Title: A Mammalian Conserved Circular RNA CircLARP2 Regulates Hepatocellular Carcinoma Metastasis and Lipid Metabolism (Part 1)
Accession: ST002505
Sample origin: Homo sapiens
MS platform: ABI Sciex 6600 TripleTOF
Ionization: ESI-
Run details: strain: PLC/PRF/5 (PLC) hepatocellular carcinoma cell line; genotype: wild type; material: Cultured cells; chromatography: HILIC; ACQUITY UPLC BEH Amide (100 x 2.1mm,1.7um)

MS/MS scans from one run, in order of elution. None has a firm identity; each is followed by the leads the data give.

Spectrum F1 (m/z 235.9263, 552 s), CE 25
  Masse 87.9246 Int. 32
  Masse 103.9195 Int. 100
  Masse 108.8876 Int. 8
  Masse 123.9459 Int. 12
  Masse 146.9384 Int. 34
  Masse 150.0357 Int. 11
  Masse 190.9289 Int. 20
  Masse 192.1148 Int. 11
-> Likely inorganic or metal-containing ion.

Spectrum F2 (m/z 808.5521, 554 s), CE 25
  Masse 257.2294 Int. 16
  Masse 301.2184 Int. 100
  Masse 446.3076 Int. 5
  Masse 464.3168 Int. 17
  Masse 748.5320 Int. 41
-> A weak lead: PC O-36:6, C44H78NO7P, [M+HCOO]-.
Peaks:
- m/z 301.2184 C20H29O2-
- m/z 464.3168 C23H47NO6P-
- m/z 748.5320 C43H75NO7P- (loss of C2H4O2)

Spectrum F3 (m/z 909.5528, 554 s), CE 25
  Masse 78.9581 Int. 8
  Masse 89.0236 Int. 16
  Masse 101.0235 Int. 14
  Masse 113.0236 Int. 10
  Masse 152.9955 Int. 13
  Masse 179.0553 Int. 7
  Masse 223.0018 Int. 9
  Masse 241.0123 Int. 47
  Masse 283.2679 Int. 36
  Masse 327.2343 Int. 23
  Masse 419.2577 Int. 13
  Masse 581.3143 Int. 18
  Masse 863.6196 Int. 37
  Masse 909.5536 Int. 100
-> The ion is C49H82O13P-.

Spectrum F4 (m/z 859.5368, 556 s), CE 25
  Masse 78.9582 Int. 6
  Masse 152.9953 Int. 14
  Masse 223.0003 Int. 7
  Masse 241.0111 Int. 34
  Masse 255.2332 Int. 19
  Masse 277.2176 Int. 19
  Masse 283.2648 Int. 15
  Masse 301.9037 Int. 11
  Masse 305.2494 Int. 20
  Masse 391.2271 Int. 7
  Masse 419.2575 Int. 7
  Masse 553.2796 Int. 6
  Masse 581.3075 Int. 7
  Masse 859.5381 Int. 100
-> The ion is C45H80O13P-. Likely class: Glycerophospholipids.
Peaks:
- m/z 152.9953 C3H6O5P-
- m/z 255.2332 C16H31O2-
- m/z 277.2176 C18H29O2-
- m/z 283.2648 C18H35O2-
- m/z 305.2494 C20H33O2-
- m/z 391.2271 C19H36O6P-
- m/z 419.2575 C21H40O6P-
- m/z 553.2796 C25H46O11P-
- m/z 859.5381 C45H80O13P- (precursor)

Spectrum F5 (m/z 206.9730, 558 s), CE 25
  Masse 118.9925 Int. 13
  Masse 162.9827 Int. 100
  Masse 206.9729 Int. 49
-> Likely inorganic or metal-containing ion.

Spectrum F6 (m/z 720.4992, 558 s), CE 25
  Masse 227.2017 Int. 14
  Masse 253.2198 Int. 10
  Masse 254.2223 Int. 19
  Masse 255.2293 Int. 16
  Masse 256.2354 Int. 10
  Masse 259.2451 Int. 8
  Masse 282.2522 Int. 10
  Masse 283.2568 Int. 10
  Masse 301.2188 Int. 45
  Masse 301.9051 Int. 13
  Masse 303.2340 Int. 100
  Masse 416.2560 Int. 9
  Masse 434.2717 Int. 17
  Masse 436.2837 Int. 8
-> Likely formula C41H72NO7P ([M-H]-, ion C41H71NO7P-). Likely class: Glycerophospholipids.
Peaks:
- m/z 227.2017 C14H27O2-
- m/z 301.2188 C20H29O2-
- m/z 303.2340 C20H31O2-
- m/z 436.2837 C21H43NO6P-

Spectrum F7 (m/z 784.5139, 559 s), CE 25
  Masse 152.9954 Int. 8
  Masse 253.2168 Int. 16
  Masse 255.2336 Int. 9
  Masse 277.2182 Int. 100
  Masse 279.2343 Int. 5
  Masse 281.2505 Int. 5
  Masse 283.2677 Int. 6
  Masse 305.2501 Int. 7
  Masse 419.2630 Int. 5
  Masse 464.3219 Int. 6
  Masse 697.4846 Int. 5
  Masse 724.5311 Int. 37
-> The ion is C42H75NO10P-. Likely class: Glycerophospholipids. A better scan would help confirm this. The spectrum may be mixed.
Peaks:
- m/z 152.9954 C3H6O5P-
- m/z 255.2336 C16H31O2-
- m/z 277.2182 C18H29O2-
- m/z 279.2343 C18H31O2-
- m/z 305.2501 C20H33O2-
- m/z 697.4846 C39H70O8P- (loss of C3H5NO2)

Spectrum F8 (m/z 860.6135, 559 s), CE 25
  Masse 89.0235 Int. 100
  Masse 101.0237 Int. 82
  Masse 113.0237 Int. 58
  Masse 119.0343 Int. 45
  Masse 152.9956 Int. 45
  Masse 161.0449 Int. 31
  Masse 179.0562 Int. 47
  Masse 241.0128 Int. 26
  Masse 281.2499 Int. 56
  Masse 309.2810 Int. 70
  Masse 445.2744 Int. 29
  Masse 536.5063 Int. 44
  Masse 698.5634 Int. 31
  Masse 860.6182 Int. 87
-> Tentative composition C46H86NO13-.

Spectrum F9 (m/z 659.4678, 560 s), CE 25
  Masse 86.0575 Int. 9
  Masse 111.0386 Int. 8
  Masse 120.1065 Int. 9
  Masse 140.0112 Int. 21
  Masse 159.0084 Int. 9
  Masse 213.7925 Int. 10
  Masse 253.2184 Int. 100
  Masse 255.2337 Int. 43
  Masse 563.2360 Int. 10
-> [M-H]- of C36H69O8P; probably CCCCCCC=CCCCCCCCC(=O)OC(COC(=O)CCCCCCCCCCCCCCC)COP(=O)(O)OC or a near isomer.
Peaks:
- m/z 140.0112 C6H4O4-•
- m/z 253.2184 C16H29O2-
- m/z 255.2337 C16H31O2-
Structure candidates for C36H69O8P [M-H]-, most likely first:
- CCCCC=CCCCCCCCCCC(=O)OC(COC(=O)CCCCCCCCCCCCCCC)COP(=O)(O)OC: 27%
- CCCCCCC=CCCCCCCCC(=O)OC(COC(=O)CCCCCCCCCCCCCC)COP(=O)(O)OCC: 4%
- CCCCCCC=CCCCCCCCC(=O)OC(COC(=O)CCCCCCCCCCCCCCC)COP(=O)(O)OC: 4%
- not listed: 65%

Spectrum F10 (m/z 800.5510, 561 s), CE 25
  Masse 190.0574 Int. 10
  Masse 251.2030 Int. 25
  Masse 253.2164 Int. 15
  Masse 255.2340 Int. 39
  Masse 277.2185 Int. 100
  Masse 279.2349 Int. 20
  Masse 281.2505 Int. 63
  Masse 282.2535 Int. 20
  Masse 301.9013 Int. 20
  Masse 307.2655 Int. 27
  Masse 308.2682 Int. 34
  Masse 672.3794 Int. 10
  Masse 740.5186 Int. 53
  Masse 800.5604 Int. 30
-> Likely formula C42H78NO8P ([M+HCOO]-, ion C43H79NO10P-).

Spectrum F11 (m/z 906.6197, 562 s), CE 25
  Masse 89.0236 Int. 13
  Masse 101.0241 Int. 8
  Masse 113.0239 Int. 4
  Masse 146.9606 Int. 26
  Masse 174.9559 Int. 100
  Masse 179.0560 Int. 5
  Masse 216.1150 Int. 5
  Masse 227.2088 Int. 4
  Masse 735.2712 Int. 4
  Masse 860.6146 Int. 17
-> Tentative composition C47H88NO15-. Much of the strong signal is not assigned to this ion.

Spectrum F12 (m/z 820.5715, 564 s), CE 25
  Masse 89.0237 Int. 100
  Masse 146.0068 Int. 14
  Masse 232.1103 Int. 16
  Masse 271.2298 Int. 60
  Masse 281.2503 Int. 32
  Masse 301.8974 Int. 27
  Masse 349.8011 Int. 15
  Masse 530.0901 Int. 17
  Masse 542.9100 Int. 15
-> Tentative composition C43H83NO11P-. A better scan would help confirm this.

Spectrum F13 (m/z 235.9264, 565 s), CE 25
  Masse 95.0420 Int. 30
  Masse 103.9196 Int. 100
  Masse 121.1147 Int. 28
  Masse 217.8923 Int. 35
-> Likely inorganic or metal-containing ion. A better scan would help confirm this.

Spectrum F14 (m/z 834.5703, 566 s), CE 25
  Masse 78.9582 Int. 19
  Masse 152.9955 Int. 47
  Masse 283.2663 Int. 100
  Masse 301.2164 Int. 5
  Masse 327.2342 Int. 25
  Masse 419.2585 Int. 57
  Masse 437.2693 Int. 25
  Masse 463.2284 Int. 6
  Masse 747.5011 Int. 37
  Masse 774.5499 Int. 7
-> Likely formula C47H82NO9P ([M-H]-, ion C47H81NO9P-). Likely class: Glycerophospholipids. The spectrum may be mixed.
Peaks:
- m/z 152.9955 C3H6O5P-
- m/z 327.2342 C22H31O2-
- m/z 419.2585 C21H40O6P-
- m/z 437.2693 C21H42O7P-
- m/z 463.2284 C25H36O6P-
- m/z 747.5011 C43H72O8P- (loss of C4H9NO)
Structure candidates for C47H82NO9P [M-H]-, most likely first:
- CCCCCC=CCC=CCC=CCC=CCC=CCCC(=O)OC(COC(=O)CCCCCCCCCCCCCCCCC)COP(=O)(O)OCC(N)C(C)=O: 48%
- not listed: 52%

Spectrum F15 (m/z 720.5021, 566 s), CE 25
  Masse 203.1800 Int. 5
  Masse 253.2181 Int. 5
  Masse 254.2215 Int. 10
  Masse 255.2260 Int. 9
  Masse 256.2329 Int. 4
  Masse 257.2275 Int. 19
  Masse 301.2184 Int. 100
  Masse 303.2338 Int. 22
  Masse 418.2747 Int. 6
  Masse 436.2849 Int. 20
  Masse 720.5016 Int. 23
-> Probably PE O-36:6, C41H72NO7P, as [M-H]-.
Peaks:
- m/z 253.2181 C16H29O2-
- m/z 257.2275 C19H29-
- m/z 301.2184 C20H29O2-
- m/z 303.2338 C20H31O2-
- m/z 418.2747 C21H41NO5P-
- m/z 436.2849 C21H43NO6P-
- m/z 720.5016 C41H71NO7P- (precursor)

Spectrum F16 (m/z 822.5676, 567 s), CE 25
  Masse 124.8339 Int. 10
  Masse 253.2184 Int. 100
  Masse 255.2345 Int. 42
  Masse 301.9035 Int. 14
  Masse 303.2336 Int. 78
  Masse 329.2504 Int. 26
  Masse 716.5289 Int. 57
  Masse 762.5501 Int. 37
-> Tentative composition C46H81NO9P-. Another ion of the same compound would help confirm this.
Peaks:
- m/z 253.2184 C16H29O2-
- m/z 255.2345 C16H31O2-
- m/z 303.2336 C20H31O2-
- m/z 329.2504 C22H33O2-
- m/z 716.5289 C46H70NO5- (loss of H11O4P)

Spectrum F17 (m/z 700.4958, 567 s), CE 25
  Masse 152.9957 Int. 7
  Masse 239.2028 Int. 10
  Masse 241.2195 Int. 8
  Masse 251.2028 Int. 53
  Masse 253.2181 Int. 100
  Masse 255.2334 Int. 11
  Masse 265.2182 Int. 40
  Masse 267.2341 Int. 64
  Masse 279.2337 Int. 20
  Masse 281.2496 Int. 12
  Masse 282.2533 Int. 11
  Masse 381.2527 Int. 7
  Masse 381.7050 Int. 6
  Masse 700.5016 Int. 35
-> Tentative composition C38H71NO8P-.
Peaks:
- m/z 152.9957 C3H6O5P-
- m/z 239.2028 C15H27O2-
- m/z 251.2028 C16H27O2-
- m/z 253.2181 C16H29O2-
- m/z 255.2334 C16H31O2-
- m/z 265.2182 C17H29O2-
- m/z 267.2341 C17H31O2-
- m/z 279.2337 C18H31O2-
- m/z 281.2496 C18H33O2-
- m/z 700.5016 C38H71NO8P- (precursor)

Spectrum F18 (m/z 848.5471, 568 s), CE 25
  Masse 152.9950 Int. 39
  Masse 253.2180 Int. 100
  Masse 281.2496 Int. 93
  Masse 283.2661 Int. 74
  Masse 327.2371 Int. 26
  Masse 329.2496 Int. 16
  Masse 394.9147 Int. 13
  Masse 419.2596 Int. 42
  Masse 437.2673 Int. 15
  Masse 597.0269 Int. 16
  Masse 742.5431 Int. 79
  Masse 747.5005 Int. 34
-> Probably PS 41:6, C47H80NO10P, as [M-H]-. A better scan would help confirm this.
Peaks:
- m/z 253.2180 C16H29O2-
- m/z 281.2496 C18H33O2-
- m/z 283.2661 C18H35O2-
- m/z 329.2496 C22H33O2-
- m/z 419.2596 C28H35O3-
- m/z 747.5005 C43H72O8P- (loss of C4H7NO2)

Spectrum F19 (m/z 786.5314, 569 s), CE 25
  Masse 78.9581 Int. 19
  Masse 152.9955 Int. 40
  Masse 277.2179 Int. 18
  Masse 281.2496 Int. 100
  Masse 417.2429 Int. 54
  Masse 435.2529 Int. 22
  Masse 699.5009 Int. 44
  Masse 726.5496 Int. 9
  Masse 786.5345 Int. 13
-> Tentative composition C40H78NNaO10P-. Another ion of the same compound would help confirm this.
Peaks:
- m/z 277.2179 C18H29O2-
- m/z 281.2496 C18H33O2-
- m/z 435.2529 C21H40O7P-
- m/z 699.5009 C39H72O8P- (loss of CH6NNaO2)
- m/z 786.5345 C40H78NNaO10P- (precursor)

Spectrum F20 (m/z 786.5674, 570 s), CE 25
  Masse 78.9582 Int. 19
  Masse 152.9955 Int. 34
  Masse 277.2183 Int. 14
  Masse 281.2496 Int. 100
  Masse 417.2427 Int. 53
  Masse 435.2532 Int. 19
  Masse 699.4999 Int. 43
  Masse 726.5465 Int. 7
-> Probably PS O-37:2, C43H82NO9P, as [M-H]-. The spectrum may be mixed.
Peaks:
- m/z 152.9955 C3H6O5P-
- m/z 277.2183 C18H29O2-
- m/z 281.2496 C18H33O2-
- m/z 417.2427 C21H38O6P-
- m/z 435.2532 C21H40O7P-
- m/z 699.4999 C39H72O8P- (loss of C4H9NO)
- m/z 726.5465 C41H77NO7P- (loss of C2H4O2)

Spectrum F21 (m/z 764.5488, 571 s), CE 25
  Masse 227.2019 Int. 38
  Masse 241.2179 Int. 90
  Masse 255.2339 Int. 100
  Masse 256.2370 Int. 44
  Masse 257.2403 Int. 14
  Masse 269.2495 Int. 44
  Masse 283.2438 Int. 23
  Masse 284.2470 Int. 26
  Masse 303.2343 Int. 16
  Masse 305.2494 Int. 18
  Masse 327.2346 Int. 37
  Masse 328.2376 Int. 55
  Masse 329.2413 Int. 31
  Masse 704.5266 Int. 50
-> Probably PE 33:0, C38H76NO8P, as [M+CH3COO]-. The spectrum may be mixed.
Peaks:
- m/z 227.2019 C14H27O2-
- m/z 241.2179 C15H29O2-
- m/z 255.2339 C16H31O2-
- m/z 269.2495 C17H33O2-
- m/z 283.2438 C21H31-
- m/z 303.2343 C20H31O2-
- m/z 305.2494 C20H33O2-
- m/z 327.2346 C22H31O2-
- m/z 704.5266 C38H75NO8P- (loss of C2H4O2)

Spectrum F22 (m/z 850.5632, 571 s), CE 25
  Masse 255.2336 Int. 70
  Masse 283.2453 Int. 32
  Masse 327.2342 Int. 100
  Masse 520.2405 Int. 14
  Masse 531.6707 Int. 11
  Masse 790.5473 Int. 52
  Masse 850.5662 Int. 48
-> Probably PC 38:6, C46H80NO8P, as [M+HCOO]-.
Peaks:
- m/z 255.2336 C16H31O2-
- m/z 327.2342 C22H31O2-
- m/z 850.5662 C47H81NO10P- (precursor)

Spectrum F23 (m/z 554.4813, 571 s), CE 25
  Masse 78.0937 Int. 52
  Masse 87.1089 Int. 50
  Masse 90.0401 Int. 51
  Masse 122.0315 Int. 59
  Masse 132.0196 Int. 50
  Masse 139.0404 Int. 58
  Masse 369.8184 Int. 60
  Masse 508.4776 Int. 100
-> The ion is C33H64NO5-. Much of the strong signal is not assigned to this ion.

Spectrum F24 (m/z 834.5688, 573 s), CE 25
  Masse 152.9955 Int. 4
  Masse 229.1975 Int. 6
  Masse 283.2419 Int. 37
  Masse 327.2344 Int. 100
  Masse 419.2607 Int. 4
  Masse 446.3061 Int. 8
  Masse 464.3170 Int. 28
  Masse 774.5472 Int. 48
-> Probably PC O-38:7, C46H80NO7P, as [M+HCOO]-.
Peaks:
- m/z 152.9955 C3H6O5P-
- m/z 229.1975 C17H25-
- m/z 327.2344 C22H31O2-
- m/z 419.2607 C28H35O3-
- m/z 446.3061 C23H45NO5P-
- m/z 774.5472 C45H77NO7P- (loss of C2H4O2)

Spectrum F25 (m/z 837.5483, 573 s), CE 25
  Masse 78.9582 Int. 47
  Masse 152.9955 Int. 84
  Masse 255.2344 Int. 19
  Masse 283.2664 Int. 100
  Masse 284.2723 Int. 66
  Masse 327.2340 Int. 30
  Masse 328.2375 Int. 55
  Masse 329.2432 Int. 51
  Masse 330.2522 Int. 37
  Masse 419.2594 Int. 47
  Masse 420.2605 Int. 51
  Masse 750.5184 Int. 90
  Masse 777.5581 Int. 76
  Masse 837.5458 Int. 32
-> Tentative composition C46H79NO10P-. What was isolated is the M+1 isotope of that ion. The spectrum may be mixed.

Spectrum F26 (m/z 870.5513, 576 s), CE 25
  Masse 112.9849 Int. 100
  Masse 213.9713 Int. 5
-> The ion is C44H82NNaO12P-. Another ion of the same compound would help confirm this.

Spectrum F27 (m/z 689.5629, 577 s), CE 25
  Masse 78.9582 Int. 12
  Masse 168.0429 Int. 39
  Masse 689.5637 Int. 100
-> Likely formula C38H79N2O6P ([M-H]-, ion C38H78N2O6P-).
Peaks:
- m/z 168.0429 C4H11NO4P-
- m/z 689.5637 C38H78N2O6P- (precursor)

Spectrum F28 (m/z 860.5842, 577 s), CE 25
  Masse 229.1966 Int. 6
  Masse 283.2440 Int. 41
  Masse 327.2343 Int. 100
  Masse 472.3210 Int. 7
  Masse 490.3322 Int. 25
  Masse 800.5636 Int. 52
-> A weak lead: PC O-40:8, C48H82NO7P, [M+HCOO]-.
Peaks:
- m/z 229.1966 C17H25-
- m/z 283.2440 C21H31-
- m/z 327.2343 C22H31O2-
- m/z 472.3210 C25H47NO5P-
- m/z 490.3322 C25H49NO6P-
- m/z 800.5636 C47H79NO7P- (loss of C2H4O2)

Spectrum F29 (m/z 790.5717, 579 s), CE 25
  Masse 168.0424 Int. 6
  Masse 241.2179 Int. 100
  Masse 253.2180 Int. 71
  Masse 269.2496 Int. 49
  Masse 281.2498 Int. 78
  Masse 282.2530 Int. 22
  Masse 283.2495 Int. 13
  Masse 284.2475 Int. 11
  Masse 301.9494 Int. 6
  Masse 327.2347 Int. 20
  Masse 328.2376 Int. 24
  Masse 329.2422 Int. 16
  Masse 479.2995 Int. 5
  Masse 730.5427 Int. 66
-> Tentative composition C42H80NO12-. The spectrum may be mixed.
Peaks:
- m/z 241.2179 C15H29O2-
- m/z 253.2180 C16H29O2-
- m/z 269.2496 C17H33O2-
- m/z 281.2498 C18H33O2-
- m/z 327.2347 C22H31O2-
